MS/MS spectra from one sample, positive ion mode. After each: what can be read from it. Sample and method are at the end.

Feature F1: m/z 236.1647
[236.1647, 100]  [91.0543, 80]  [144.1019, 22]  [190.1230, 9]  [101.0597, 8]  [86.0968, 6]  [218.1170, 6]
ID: Likely formula C14H22NO2 ([M]+, ion C14H22NO2+). Eluted at 1.4 min.
Chance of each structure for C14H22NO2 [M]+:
- 17% C[N+](C)(CCCCC(=O)O)Cc1ccccc1 (in silico)
- 83% none of these

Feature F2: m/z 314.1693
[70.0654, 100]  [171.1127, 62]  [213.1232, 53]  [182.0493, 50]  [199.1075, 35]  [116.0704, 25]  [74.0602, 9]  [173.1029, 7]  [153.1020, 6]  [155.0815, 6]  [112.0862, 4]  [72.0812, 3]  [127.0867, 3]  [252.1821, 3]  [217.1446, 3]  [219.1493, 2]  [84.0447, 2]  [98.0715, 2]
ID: [M+H]+ of C14H23N3O5; probably Thr-Pro-Pro, CC(O)C(N)C(=O)N1CCCC1C(=O)N1CCCC1C(=O)O or a near isomer. Likely class: Polypeptides. Eluted at 0.6 min.
Chance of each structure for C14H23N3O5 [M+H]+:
- 75% Thr-Pro-Pro, CC(O)C(N)C(=O)N1CCCC1C(=O)N1CCCC1C(=O)O
- 25% none of these

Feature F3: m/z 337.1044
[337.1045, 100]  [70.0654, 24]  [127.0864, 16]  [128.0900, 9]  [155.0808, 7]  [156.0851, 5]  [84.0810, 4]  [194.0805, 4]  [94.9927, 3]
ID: By mass alone: 127.0864 C6H11N2O+, 84.0810 C5H10N+, 70.0654 C4H8N+. Eluted at 0.6 min.

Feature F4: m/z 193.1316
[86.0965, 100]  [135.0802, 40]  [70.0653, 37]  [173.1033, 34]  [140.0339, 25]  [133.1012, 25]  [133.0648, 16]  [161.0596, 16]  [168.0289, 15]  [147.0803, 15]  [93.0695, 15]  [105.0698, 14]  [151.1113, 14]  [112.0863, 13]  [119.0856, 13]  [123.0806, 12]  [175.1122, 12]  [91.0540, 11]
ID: By mass alone: 135.0802 C9H11O+, 86.0965 C5H12N+, 70.0653 C4H8N+. Eluted at 2.1 min.

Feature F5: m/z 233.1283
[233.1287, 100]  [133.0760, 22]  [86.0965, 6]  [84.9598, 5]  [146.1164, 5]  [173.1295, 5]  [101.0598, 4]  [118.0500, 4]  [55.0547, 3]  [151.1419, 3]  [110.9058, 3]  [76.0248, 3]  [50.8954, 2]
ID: Best ion formula, uncertain: C13H17N2O2+. Eluted at 1.9 min.

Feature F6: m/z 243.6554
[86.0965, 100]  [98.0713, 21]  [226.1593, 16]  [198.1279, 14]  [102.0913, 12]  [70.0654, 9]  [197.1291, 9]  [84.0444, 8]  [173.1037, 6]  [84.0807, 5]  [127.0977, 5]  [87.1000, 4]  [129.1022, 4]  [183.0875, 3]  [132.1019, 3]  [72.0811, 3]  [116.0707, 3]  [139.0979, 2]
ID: No confident match or formula. Eluted at 2.1 min.

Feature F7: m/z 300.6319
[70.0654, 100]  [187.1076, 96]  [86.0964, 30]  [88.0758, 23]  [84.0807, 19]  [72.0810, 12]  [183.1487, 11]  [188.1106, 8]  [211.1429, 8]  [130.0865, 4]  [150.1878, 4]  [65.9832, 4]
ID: By mass alone: 88.0758 C4H10NO+, 86.0964 C5H12N+, 70.0654 C4H8N+. Eluted at 0.8 min.

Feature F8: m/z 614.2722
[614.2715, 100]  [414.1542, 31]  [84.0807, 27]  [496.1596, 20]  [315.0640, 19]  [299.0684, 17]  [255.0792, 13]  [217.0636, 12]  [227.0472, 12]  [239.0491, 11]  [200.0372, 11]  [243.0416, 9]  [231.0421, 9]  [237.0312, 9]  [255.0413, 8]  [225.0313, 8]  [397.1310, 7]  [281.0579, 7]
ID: By mass alone: 84.0807 C5H10N+. Eluted at 1.3 min.

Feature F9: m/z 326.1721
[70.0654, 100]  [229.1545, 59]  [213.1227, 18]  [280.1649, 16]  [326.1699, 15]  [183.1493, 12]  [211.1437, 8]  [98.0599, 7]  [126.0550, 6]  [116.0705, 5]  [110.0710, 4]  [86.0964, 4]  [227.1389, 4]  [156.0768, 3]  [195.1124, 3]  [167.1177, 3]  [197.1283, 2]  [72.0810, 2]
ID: Assigned ions: 229.1545 C11H21N2O3+, 213.1227 C10H17N2O3+, 70.0654 C4H8N+. Likely formula C15H23N3O5 ([M+H]+, ion C15H24N3O5+). Eluted at 1.7 min.
Chance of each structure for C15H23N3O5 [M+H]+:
- 10% CC(C)C(NC(=O)C1CCCN1C(=O)C1CCC(=O)N1)C(=O)O (in silico)
- 90% none of these

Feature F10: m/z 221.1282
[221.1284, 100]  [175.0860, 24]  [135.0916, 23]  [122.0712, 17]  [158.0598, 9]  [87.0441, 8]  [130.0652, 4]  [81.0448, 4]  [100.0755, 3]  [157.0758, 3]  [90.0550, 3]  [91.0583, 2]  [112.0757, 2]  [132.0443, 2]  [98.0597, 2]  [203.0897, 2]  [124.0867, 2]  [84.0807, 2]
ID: Main product ions: 175.0860 C10H11N2O+, 158.0598 C10H8NO+, 135.0916 C8H11N2+, 87.0441 C4H7O2+. Best ion formula, uncertain: C12H17N2O2+. Eluted at 0.5 min.

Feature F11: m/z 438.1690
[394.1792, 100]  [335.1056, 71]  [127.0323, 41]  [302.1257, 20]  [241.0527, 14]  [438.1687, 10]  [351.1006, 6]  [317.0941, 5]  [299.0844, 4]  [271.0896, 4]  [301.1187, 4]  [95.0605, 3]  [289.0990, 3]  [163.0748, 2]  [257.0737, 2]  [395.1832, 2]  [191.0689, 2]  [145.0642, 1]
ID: Formula candidates: C20H28N3O6S+ (score 0.48, explains 88%). Losses from the precursor: CO2 to 394.1792. Eluted at 0.6 min.

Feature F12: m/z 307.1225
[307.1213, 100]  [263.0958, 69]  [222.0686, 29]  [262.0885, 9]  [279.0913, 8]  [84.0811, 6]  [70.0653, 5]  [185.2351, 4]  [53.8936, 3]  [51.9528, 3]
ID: Losses from the precursor: C2H4 to 279.0913. By mass alone: 84.0811 C5H10N+, 70.0653 C4H8N+. Eluted at 2.0 min.

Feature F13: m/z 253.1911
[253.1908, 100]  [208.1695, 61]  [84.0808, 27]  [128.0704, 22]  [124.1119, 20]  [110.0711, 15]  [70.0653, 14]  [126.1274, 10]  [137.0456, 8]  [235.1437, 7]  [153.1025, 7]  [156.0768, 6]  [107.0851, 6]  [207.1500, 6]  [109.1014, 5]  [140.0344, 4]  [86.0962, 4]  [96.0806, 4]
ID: Assigned ions: 208.1695 C13H22NO+, 128.0704 C6H10NO2+, 124.1119 C8H14N+, 84.0808 C5H10N+. Best ion formula, uncertain: C14H25N2O2+. Eluted at 0.7 min.

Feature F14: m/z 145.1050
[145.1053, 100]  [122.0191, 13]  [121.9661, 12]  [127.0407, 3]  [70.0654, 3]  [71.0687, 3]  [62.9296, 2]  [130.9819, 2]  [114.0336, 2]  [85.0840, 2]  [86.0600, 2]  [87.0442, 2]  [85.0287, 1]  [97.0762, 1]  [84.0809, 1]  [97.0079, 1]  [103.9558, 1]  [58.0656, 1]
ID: Losses from the precursor: C2H4O2 to 85.0840. Eluted at 0.5 min.

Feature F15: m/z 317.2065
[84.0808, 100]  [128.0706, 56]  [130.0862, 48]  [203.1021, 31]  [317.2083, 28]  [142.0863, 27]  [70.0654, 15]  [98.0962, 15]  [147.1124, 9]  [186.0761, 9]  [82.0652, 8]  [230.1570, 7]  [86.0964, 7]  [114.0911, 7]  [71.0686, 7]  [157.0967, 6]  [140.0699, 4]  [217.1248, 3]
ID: Likely formula C15H28N2O5 ([M+H]+, ion C15H29N2O5+). Eluted at 1.1 min.

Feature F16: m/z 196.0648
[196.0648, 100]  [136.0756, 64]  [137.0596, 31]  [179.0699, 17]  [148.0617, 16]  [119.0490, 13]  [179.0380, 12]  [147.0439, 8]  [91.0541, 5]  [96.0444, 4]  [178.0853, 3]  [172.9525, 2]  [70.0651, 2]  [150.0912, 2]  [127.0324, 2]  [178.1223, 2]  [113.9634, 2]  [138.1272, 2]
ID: Losses from the precursor: NH3 to 179.0380, CH4S to 148.0617. By mass alone: 148.0617 C6H6N5+, 136.0756 C8H10NO+, 91.0541 C7H7+. Eluted at 0.7 min.

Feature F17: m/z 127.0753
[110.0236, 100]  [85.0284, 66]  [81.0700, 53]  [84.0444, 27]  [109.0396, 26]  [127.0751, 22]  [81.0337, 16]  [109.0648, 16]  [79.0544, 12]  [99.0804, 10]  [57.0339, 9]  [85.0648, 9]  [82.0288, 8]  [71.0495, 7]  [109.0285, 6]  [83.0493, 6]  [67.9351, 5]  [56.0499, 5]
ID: Fragment formulas: 109.0648 C7H9O+, 85.0284 C4H5O2+, 81.0700 C6H9+, 81.0337 C5H5O+. The ion is C7H11O2+. Eluted at 0.6 min.

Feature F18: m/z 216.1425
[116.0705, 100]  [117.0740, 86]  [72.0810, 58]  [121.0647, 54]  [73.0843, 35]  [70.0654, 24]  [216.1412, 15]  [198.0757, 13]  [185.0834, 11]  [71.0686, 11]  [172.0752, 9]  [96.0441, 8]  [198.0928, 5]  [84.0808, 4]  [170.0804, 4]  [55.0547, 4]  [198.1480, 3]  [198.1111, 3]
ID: [M+H]+ of C10H18N2O3; probably Valylproline, CC(C)C(N)C(=O)N1CCCC1C(=O)O or a near isomer. What was isolated is the M+1 isotope of that ion. Eluted at 0.6 min.

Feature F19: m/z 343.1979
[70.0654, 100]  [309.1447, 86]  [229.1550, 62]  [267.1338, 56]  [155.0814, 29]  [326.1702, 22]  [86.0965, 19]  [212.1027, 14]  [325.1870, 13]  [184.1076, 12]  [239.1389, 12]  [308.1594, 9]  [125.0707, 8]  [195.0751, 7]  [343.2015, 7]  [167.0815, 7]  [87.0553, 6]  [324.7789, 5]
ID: Peaks explained: 267.1338 C13H19N2O4+, 229.1550 C11H21N2O3+, 155.0814 C7H11N2O2+, 70.0654 C4H8N+. Tentatively Asn-Pro-Ile, CCC(C)C(NC(=O)C1CCCN1C(=O)C(N)CC(N)=O)C(=O)O or a related isomer (C15H26N4O5, [M+H]+). Eluted at 1.3 min.
Chance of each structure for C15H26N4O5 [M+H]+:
- 14% Asn-Pro-Ile, CCC(C)C(NC(=O)C1CCCN1C(=O)C(N)CC(N)=O)C(=O)O
- 8% Asn-Pro-Leu, CC(C)CC(NC(=O)C1CCCN1C(=O)C(N)CC(N)=O)C(=O)O
- 78% none of these

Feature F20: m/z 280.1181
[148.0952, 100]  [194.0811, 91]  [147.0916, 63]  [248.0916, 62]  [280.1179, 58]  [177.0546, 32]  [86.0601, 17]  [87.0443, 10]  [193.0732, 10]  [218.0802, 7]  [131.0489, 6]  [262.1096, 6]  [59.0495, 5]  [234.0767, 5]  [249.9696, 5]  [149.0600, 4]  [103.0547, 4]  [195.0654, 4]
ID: Best ion formula, uncertain: C14H18NO5+. This spectrum alone may not be enough to confirm it. Eluted at 2.0 min.

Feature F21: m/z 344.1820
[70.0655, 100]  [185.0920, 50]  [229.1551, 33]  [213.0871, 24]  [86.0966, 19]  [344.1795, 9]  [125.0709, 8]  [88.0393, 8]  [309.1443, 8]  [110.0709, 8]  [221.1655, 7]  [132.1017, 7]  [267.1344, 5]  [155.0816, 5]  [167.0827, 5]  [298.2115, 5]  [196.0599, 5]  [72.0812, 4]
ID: Tentatively Asp-Pro-Ile, CCC(C)C(NC(=O)C1CCCN1C(=O)C(N)CC(=O)O)C(=O)O or a related isomer (C15H25N3O6, [M+H]+). Eluted at 1.5 min.
Chance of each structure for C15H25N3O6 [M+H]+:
- 24% Asp-Pro-Ile, CCC(C)C(NC(=O)C1CCCN1C(=O)C(N)CC(=O)O)C(=O)O
- 16% Asp-Pro-Leu, CC(C)CC(NC(=O)C1CCCN1C(=O)C(N)CC(=O)O)C(=O)O
- 60% none of these

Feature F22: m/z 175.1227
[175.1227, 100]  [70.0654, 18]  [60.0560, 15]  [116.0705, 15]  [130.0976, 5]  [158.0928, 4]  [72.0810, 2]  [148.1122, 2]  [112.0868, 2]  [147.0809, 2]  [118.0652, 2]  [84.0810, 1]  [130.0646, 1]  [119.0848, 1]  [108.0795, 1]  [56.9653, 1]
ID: The ion is C11H15N2+. Eluted at 0.8 min.

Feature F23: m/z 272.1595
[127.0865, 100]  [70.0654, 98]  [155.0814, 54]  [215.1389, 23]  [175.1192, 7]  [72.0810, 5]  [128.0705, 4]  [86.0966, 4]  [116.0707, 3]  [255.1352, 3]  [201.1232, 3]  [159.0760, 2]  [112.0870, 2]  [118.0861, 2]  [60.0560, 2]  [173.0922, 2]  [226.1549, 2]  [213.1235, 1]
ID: Tentatively Gly-Pro-Val, CC(C)C(NC(=O)C1CCCN1C(=O)CN)C(=O)O or a related isomer (C12H21N3O4, [M+H]+). Likely class: Polypeptides. Eluted at 0.5 min.
Chance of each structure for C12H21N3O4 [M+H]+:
- 68% Gly-Pro-Val, CC(C)C(NC(=O)C1CCCN1C(=O)CN)C(=O)O
- 32% none of these

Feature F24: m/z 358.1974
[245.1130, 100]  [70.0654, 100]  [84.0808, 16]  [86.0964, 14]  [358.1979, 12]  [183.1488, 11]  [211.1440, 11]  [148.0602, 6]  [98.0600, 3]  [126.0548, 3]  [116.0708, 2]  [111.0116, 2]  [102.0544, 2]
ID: Assigned ions: 245.1130 C10H17N2O5+, 211.1440 C11H19N2O2+, 183.1488 C10H19N2O+, 86.0964 C5H12N+, 84.0808 C5H10N+, 70.0654 C4H8N+. Tentatively Ile-Pro-Glu, CCC(C)C(N)C(=O)N1CCCC1C(=O)NC(CCC(=O)O)C(=O)O or a related isomer (C16H27N3O6, [M+H]+). Eluted at 0.7 min.
Chance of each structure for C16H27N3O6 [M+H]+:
- 7% Ile-Pro-Glu, CCC(C)C(N)C(=O)N1CCCC1C(=O)NC(CCC(=O)O)C(=O)O
- 7% Leu-Pro-Glu, CC(C)CC(N)C(=O)N1CCCC1C(=O)NC(CCC(=O)O)C(=O)O
- 86% none of these

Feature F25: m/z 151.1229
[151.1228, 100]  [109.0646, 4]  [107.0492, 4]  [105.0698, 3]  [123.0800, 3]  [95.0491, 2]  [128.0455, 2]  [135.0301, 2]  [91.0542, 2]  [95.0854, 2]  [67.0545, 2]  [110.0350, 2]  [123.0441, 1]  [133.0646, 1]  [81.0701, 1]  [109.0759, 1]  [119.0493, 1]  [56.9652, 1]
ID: Main product ions: 105.0698 C8H9+, 91.0542 C7H7+. Best ion formula, uncertain: C9H15N2+. Eluted at 0.7 min.

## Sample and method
Source given for the study: environmental samples
Acquired on: Q Exactive
Method: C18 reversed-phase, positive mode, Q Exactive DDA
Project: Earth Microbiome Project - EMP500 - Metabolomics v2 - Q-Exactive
